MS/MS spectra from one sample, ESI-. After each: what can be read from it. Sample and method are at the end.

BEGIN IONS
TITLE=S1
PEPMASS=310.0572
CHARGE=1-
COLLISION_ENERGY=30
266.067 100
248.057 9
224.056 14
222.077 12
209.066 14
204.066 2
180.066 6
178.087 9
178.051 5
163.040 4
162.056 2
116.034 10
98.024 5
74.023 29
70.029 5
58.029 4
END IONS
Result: The ion is C13H12NO8-. Elutes at 8.1 min.

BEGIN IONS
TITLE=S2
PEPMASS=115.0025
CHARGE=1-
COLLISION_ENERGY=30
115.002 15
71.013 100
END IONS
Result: Ion C4H3O4-, likely [M-H]- of C4H4O4; structure open. This scan alone may not settle the call. Estimated probability 0.84. Elutes at 8.1 min.
Structure candidates for C4H4O4 [M-H]-, most likely first: 33% Fumaric acid, O=C(O)C=CC(=O)O | 3% 3-hydroxy-4-oxobut-2-enoic acid, O=CC(O)=CC(=O)O | 64% other
Annotated peaks: 71.013: C3H3O2- (CO2 lost) | 115.002: precursor

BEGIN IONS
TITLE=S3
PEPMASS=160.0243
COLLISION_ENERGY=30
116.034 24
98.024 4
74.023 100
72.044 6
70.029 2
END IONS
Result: Ion C5H6NO5-, likely [M-H]- of C5H7NO5; structure open. Class: Carboxylic acids and derivatives. Estimated probability 0.85. Elutes at 8.1 min.
Structure candidates for C5H7NO5 [M-H]-, most likely first: 15% 2-acetamidopropanedioic acid, CC(=O)NC(C(=O)O)C(=O)O | 7% 3-(carboxymethylamino)-3-oxopropanoic acid, O=C(O)CNC(=O)CC(=O)O | 78% other
Annotated peaks: 72.044: C3H6NO- (C2O4 lost) | 74.023: C2H4NO2- (C3H2O3 lost) | 116.034: C4H6NO3- (CO2 lost)

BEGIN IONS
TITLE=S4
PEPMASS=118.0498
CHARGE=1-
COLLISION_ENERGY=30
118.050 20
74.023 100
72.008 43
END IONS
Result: Ion C4H8NO3-, likely [M-H]- of C4H9NO3; structure open. This scan alone may not settle the call. Estimated probability 0.84. Elutes at 8.2 min.
Structure candidates for C4H9NO3 [M-H]-, most likely first: 11% threonine, CC(O)C(N)C(=O)O | 3% O-methylserine, COCC(N)C(=O)O | 86% other
Annotated peaks: 72.008: C2H2NO2- (C2H6O lost) | 74.023: C2H4NO2- (C2H4O lost) | 118.050: precursor

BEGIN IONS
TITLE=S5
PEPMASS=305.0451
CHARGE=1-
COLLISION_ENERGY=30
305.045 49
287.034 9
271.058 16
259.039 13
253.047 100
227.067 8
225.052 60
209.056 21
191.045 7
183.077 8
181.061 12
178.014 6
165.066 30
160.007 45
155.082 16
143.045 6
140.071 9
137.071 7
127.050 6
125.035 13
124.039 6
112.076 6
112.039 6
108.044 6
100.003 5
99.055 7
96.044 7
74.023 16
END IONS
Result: Ion formula probably C10H13N2O7S-. Elutes at 8.2 min.

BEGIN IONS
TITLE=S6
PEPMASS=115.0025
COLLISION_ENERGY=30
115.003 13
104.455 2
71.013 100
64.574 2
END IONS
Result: Ion C4H3O4-, likely [M-H]- of C4H4O4; structure open. This scan alone may not settle the call. Estimated probability 0.85. Elutes at 8.2 min.
Structure candidates for C4H4O4 [M-H]-, most likely first: 33% Fumaric acid, O=C(O)C=CC(=O)O | 3% 3-hydroxy-4-oxobut-2-enoic acid, O=CC(O)=CC(=O)O | 64% other
Annotated peaks: 71.013: C3H3O2- (CO2 lost) | 115.003: precursor

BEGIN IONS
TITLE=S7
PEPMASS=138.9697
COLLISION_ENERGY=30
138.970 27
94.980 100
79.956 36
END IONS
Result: Likely Sulfoacetic acid, O=C(O)CS(=O)(=O)O (C2H4O5S, [M-H]-). Class: Organic sulfonic acids and derivatives. Estimated probability 0.80. Elutes at 8.2 min.
Structure candidates for C2H4O5S [M-H]-, most likely first: 80% Sulfoacetic acid, O=C(O)CS(=O)(=O)O | 20% other
Annotated peaks: 94.980: CH3O3S- (CO2 lost) | 138.970: precursor

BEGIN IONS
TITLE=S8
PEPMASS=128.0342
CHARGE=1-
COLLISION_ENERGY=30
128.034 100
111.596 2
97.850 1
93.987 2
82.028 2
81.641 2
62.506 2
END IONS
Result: The ion is C5H6NO3-. This scan alone may not settle the call. Elutes at 8.2 min.

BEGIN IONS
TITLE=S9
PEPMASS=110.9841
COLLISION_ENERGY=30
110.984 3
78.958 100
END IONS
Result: [M-H]- of CH5O4P; best candidate, uncertain: Methyl dihydrogen phosphate, COP(=O)(O)O. This scan alone may not settle the call. Estimated probability 0.69. Elutes at 8.2 min.
Structure candidates for CH5O4P [M-H]-, most likely first: 69% Methyl dihydrogen phosphate, COP(=O)(O)O | 31% other
Annotated peaks: 78.958: O3P- (CH4O lost) | 110.984: precursor

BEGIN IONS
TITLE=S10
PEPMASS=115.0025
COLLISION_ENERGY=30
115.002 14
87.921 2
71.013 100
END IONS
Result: Ion C4H3O4-, likely [M-H]- of C4H4O4; structure open. This scan alone may not settle the call. Estimated probability 0.86. Elutes at 8.2 min.
Structure candidates for C4H4O4 [M-H]-, most likely first: 31% Fumaric acid, O=C(O)C=CC(=O)O | 3% 3-hydroxy-4-oxobut-2-enoic acid, O=CC(O)=CC(=O)O | 3% 2-methyl-3-oxooxirane-2-carboxylic acid, CC1(C(=O)O)OC1=O | 63% other
Annotated peaks: 71.013: C3H3O2- (CO2 lost) | 115.002: precursor

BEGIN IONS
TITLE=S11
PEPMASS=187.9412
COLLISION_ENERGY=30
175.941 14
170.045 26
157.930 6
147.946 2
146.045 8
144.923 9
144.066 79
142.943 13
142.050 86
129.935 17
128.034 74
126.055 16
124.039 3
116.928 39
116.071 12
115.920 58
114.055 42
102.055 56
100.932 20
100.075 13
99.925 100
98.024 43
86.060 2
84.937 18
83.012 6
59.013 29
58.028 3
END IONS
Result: Likely inorganic or metal-containing ion. This scan alone may not settle the call. Estimated probability 0.78. The spectrum may be mixed. Elutes at 8.3 min.

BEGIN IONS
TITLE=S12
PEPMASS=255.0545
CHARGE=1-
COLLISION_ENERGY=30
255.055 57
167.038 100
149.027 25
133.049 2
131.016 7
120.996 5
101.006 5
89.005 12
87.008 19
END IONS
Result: Ion C8H15O7S-, likely [M-H]- of C8H16O7S; structure open. Estimated probability 0.75. Elutes at 8.3 min.
Structure candidates for C8H16O7S [M-H]-, most likely first: 20% O=C(O)C(O)CSCC(O)C(O)C(O)CO (in silico) | 80% other
Annotated peaks: 87.008: C3H3O3- | 89.005: C3H5OS- | 101.006: C4H5OS- | 120.996: C3H5O3S- | 131.016: C5H7O2S- | 149.027: C5H9O3S- | 167.038: C5H11O4S- (C3H4O3 lost) | 255.055: precursor

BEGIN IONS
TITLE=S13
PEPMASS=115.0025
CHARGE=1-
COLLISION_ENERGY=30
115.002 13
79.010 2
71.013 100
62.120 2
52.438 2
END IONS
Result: Ion C4H3O4-, likely [M-H]- of C4H4O4; structure open. This scan alone may not settle the call. Estimated probability 0.78. Elutes at 8.3 min.
Structure candidates for C4H4O4 [M-H]-, most likely first: 33% Fumaric acid, O=C(O)C=CC(=O)O | 3% 3-hydroxy-4-oxobut-2-enoic acid, O=CC(O)=CC(=O)O | 64% other
Annotated peaks: 71.013: C3H3O2- (CO2 lost) | 115.002: precursor

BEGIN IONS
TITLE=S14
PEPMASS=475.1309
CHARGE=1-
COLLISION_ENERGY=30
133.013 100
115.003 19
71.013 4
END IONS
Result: Ion formula probably C16H27O16-. Estimated probability 0.51. Elutes at 8.3 min.
Annotated peaks: 71.013: C3H3O2- | 115.003: C4H3O4- | 133.013: C4H5O5-

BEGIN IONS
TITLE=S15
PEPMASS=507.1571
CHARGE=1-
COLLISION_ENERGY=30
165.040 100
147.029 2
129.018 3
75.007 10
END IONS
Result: By mass alone: 75.007 C2H3O3-. Tentative formulas, best first: C18H27N4O13-, score 0.28. Elutes at 8.3 min.

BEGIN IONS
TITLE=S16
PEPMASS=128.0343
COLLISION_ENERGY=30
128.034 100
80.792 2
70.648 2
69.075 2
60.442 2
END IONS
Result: The ion is C5H6NO3-. This scan alone may not settle the call. Elutes at 8.3 min.

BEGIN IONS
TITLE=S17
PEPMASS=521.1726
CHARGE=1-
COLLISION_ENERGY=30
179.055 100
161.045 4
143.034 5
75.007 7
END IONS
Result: Ion formula probably C18H33O17-. Estimated probability 0.67. Elutes at 8.3 min.
Annotated peaks: 75.007: C2H3O3- | 143.034: C6H7O4- | 179.055: C6H11O6-

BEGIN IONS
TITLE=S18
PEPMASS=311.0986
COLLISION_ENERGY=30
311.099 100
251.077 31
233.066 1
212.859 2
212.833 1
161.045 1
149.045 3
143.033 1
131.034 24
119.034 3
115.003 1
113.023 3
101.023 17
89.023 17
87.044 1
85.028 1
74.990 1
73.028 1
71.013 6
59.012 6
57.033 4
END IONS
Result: The ion is C11H19O10-. Estimated probability 1.00. Elutes at 8.3 min.
Annotated peaks: 57.033: C3H5O- | 59.012: C2H3O2- | 71.013: C3H3O2- | 85.028: C4H5O2- | 87.044: C4H7O2- | 89.023: C3H5O3- | 101.023: C4H5O3- | 113.023: C5H5O3- | 119.034: C4H7O4- | 131.034: C5H7O4- | 149.045: C5H9O5- | 311.099: precursor

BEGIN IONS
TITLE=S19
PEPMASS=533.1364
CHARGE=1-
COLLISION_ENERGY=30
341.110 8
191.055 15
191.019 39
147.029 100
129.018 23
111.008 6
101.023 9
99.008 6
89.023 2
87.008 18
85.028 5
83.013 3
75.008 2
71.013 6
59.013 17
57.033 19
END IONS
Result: Ion C18H29O18-, likely [M-H]- of C18H30O18; structure open. Estimated probability 0.86. Elutes at 8.3 min.
Annotated peaks: 57.033: C3H5O- | 59.013: C2H3O2- | 71.013: C3H3O2- | 85.028: C4H5O2- | 87.008: C3H3O3- | 99.008: C4H3O3- | 101.023: C4H5O3- | 111.008: C5H3O3- | 129.018: C5H5O4- | 147.029: C5H7O5- | 191.019: C6H7O7- | 191.055: C7H11O6-

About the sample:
Species: Arabidopsis thaliana
MS platform: Thermo Q Exactive HF hybrid Orbitrap
Sample: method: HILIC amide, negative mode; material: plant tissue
Title: Arabidopsis Nit1 knockout metabolomics
